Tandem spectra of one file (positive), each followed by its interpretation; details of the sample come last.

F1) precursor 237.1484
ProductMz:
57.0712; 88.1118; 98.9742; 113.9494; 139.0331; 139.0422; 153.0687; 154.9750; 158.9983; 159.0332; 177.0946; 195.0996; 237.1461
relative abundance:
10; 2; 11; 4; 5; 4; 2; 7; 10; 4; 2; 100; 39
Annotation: Ion formula probably C14H21O3+. This spectrum alone may not be enough to confirm it. tR 252 s.

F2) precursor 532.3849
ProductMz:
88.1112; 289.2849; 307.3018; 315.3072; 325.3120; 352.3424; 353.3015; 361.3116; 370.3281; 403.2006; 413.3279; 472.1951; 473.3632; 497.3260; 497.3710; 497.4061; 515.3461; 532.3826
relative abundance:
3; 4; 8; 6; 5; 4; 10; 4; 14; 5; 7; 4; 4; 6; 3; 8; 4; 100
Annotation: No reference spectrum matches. No formula scored well. Low-mass fragments fit 88.1112 C5H14N+. tR 245 s.

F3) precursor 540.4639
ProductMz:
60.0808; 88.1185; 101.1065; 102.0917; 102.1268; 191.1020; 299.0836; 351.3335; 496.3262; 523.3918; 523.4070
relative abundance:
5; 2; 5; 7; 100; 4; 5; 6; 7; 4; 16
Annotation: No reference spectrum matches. No formula scored well. Low-mass fragments fit 102.1268 C6H16N+, 102.0917 C5H12NO+, 101.1065 C5H13N2+. tR 244 s.

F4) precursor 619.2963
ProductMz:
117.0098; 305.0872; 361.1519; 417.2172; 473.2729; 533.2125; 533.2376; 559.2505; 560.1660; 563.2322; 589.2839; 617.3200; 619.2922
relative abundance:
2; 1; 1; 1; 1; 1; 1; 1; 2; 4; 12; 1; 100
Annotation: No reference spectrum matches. No formula scored well. Mass differences fit CH2O to 589.2839, C4H8 to 563.2322. tR 261 s.

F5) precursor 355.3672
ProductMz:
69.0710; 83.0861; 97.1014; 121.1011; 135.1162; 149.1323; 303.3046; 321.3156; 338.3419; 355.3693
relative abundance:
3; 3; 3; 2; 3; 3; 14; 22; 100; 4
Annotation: Ion formula probably C22H47N2O+. Confidence 0.81. tR 273 s.
Peak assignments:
338.3419 = C22H44NO+
355.3693 = C22H47N2O+ (precursor)

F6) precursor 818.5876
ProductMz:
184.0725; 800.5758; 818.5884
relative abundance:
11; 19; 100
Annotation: Ion formula probably C44H85NO10P+. Likely class: Glycerophospholipids. Confidence 0.58. tR 252 s.
Peak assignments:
184.0725 = C5H15NO4P+
800.5758 = C44H83NO9P+
818.5884 = C44H85NO10P+ (precursor)

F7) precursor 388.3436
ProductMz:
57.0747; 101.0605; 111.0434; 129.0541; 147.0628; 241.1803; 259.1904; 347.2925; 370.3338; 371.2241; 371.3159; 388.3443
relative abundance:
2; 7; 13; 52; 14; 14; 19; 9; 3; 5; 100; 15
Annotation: Likely Di(2-ethylhexyl) adipate, CCCCC(CC)COC(=O)CCCCC(=O)OCC(CC)CCCC (C22H42O4, [M+NH4]+). Confidence 0.85. tR 242 s.
Ranked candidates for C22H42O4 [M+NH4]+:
Di(2-ethylhexyl) adipate, CCCCC(CC)COC(=O)CCCCC(=O)OCC(CC)CCCC: 85%
Dioctyl adipate, CCCCCCCCOC(=O)CCCCC(=O)OCCCCCCCC: 7%
other: 8%
Peak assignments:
101.0605 = C5H9O2+
111.0434 = C6H7O2+
129.0541 = C6H9O3+
259.1904 = C14H27O4+ (*OC(=O)CCCCC(=O)OCC(CC)CCCC)
371.3159 = C22H43O4+
388.3443 = C22H46NO4+ (precursor)

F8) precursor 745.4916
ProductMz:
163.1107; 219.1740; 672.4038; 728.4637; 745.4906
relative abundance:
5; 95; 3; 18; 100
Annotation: [M+NH4]+ of C44H61N3O6; best candidate, uncertain: CC(C)(C)c1cc(Cn2c(=O)n(Cc3cc(C(C)(C)C)c(O)c(C(C)(C)C)c3)c(=O)n(Cc3cc(C(C)(C)C)c(O)c(C(C)(C)C)c3)c2=O)ccc1O. Likely class: Benzene and substituted derivatives. Confidence 0.67. tR 254 s.
Ranked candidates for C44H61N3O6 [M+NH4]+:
CC(C)(C)c1cc(Cn2c(=O)n(Cc3cc(C(C)(C)C)c(O)c(C(C)(C)C)c3)c(=O)n(Cc3cc(C(C)(C)C)c(O)c(C(C)(C)C)c3)c2=O)ccc1O: 67%
other: 33%
Peak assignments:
163.1107 = C11H15O+
219.1740 = C15H23O+
728.4637 = C44H62N3O6+
745.4906 = C44H65N4O6+ (precursor)

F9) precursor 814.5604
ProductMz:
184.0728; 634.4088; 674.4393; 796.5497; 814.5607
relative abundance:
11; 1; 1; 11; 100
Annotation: Likely formula C44H80NO10P ([M+H]+, ion C44H81NO10P+). Likely class: Glycerophospholipids. Confidence 0.80. tR 254 s.
Peak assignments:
184.0728 = C5H15NO4P+
634.4088 = C32H61NO9P+
674.4393 = C35H65NO9P+
796.5497 = C44H79NO9P+
814.5607 = C44H81NO10P+ (precursor)

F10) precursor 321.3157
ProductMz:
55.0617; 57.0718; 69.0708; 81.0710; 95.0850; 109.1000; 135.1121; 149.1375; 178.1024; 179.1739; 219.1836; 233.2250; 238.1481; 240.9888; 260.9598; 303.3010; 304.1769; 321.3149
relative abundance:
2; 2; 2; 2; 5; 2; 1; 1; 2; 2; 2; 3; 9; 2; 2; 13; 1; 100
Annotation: Ion formula C22H41O+; adduct and structure open. tR 275 s.

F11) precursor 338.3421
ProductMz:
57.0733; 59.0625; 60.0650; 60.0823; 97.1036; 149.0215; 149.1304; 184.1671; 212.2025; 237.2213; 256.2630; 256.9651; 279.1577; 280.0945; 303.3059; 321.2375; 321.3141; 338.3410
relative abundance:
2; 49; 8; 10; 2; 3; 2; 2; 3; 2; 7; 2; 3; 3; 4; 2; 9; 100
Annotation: Ion formula C22H44NO+; adduct and structure open. This scan alone may not settle the call. tR 248 s.

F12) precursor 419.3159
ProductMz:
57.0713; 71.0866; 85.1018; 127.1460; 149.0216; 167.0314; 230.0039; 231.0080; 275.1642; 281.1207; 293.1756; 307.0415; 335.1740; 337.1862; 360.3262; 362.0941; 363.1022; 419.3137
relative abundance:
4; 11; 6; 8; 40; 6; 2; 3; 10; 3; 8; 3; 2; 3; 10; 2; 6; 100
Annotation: Ion formula C26H43O4+; adduct and structure open. This scan alone may not settle the call. tR 276 s.

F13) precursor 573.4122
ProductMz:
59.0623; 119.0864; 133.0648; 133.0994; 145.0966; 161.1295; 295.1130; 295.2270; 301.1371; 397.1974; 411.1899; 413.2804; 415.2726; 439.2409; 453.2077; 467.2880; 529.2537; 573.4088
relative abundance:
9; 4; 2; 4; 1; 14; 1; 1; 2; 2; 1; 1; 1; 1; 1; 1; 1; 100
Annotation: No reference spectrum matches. No formula scored well. Low-mass fragments fit 145.0966 C6H13N2O2+, 119.0864 C9H11+. tR 246 s.

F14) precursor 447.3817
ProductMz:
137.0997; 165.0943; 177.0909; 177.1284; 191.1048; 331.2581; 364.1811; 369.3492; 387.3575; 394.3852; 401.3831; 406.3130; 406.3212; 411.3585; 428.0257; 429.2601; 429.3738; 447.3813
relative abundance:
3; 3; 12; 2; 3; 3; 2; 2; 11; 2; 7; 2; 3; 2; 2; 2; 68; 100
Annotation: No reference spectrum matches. Tentative formulas, best first: C29H51O3+ (38% of fragment height). The first would be C29H50O3 as [M+H]+. Assuming C29H51O3+: assigned ions: 429.3738 C29H49O2+, 177.0909 C11H13O2+. tR 273 s.

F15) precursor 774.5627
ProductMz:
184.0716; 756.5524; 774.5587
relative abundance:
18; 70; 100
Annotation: Tentatively the lipid PS O-36:2 (C42H80NO9P, [M+H]+). Confidence 0.53. tR 266 s.
Peak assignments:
184.0716 = C9H12O4+•
756.5524 = C42H79NO8P+
774.5587 = C42H81NO9P+ (precursor)

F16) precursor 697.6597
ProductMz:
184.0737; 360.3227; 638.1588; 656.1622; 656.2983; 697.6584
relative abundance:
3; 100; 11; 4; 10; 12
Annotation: Ion formula probably C44H86N2NaO2+. Confidence 0.89. tR 277 s.
Peak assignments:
360.3227 = C22H43NNaO+
697.6584 = C44H86N2NaO2+ (precursor)

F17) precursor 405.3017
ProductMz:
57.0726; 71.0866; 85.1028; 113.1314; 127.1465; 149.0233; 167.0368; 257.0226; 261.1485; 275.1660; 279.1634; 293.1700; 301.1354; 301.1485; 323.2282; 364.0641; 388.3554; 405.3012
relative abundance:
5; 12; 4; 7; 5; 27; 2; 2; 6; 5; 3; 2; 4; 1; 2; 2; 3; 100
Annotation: Ion formula C25H41O4+; adduct and structure open. This scan alone may not settle the call. tR 261 s.

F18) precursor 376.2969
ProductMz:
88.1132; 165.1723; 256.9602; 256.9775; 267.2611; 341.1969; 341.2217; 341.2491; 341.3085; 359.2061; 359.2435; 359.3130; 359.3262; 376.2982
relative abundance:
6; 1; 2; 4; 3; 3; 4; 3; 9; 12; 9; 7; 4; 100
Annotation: Ion formula C22H43KNO+; adduct and structure open. Another ion of the same compound would help confirm this. tR 275 s.

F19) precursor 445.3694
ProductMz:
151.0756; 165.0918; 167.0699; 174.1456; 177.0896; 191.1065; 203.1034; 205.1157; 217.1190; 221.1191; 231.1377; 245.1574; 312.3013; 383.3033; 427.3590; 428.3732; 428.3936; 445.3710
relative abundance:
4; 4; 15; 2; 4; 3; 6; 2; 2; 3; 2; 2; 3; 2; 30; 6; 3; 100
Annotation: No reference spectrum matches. Tentative formulas, best first: C29H49O3+ (54% of fragment height). Assuming C29H49O3+: peaks explained: 427.3590 C29H47O2+, 231.1377 C15H19O2+, 191.1065 C12H15O2+, 177.0896 C11H13O2+, 167.0699 C9H11O3+, 165.0918 C10H13O2+, 151.0756 C9H11O2+. Mass differences fit H2O to 427.3590. tR 271 s.

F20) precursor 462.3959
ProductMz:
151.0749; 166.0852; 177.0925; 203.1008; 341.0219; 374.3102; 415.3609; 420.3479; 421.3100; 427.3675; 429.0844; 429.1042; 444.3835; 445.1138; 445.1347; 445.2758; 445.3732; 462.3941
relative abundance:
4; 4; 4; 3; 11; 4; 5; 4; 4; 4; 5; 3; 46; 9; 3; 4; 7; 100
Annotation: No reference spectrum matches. Tentative formulas, best first: C29H52NO3+ (28% of fragment height); C26H56NO3S+ (46% of fragment height). The first would be C29H51NO3 as [M+H]+. Assuming C29H52NO3+: fragment formulas: 444.3835 C29H50NO2+, 420.3479 C26H46NO3+, 166.0852 C9H12NO2+, 151.0749 C9H11O2+. Mass differences fit H2O to 444.3835. tR 249 s.

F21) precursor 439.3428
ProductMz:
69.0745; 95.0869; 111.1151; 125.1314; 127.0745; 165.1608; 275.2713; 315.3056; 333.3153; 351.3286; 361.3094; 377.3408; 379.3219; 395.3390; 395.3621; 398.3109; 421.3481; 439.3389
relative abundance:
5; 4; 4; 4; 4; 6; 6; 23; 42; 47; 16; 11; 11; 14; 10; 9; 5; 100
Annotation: Ion formula probably C26H47O5+. This scan alone may not settle the call. Confidence 0.77. tR 243 s.
Peak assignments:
125.1314 = C9H17+
127.0745 = C7H11O2+
275.2713 = C20H35+
315.3056 = C23H39+
333.3153 = C23H41O+
361.3094 = C24H41O2+
377.3408 = C25H45O2+
379.3219 = C24H43O3+
439.3389 = C26H47O5+ (precursor)

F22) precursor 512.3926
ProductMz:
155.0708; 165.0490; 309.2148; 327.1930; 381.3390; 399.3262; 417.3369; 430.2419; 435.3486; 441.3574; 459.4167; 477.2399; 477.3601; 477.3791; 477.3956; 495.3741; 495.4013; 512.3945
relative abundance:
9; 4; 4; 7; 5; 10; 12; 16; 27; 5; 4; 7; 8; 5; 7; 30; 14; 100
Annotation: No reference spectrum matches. No formula scored well. Low-mass fragments fit 155.0708 C8H11O3+. tR 249 s.

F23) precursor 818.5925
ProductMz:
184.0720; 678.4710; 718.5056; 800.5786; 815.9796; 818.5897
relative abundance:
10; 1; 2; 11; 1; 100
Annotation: Likely formula C44H84NO10P ([M+H]+, ion C44H85NO10P+). Likely class: Glycerophospholipids. Confidence 0.80. tR 266 s.
Peak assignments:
184.0720 = C5H15NO4P+
678.4710 = C35H69NO9P+
800.5786 = C44H83NO9P+
818.5897 = C44H85NO10P+ (precursor)

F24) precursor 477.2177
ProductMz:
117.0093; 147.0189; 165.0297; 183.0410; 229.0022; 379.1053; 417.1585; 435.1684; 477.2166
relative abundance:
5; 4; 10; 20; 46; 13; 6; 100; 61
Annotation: Ion formula probably C22H39O7P2+. Likely class: Benzene and substituted derivatives. Confidence 0.74. tR 241 s.
Peak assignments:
165.0297 = C5H10O4P+
229.0022 = C5H11O6P2+
379.1053 = C15H25O7P2+
417.1585 = C19H31O6P2+
435.1684 = C19H33O7P2+
477.2166 = C22H39O7P2+ (precursor)

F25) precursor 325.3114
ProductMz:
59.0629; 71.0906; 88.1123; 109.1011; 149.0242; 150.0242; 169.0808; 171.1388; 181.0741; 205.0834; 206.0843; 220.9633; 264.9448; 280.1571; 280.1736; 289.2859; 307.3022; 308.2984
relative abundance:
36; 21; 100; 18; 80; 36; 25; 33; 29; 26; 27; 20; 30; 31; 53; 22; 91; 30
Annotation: Ion formula probably C21H41O2+. This scan alone may not settle the call. tR 248 s.

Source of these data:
Organism or sample type: Mus musculus
Run details: strain: C57BL/6; time: 24 weeks of age; material: plasma; treatment: high-fat diet
Dataset: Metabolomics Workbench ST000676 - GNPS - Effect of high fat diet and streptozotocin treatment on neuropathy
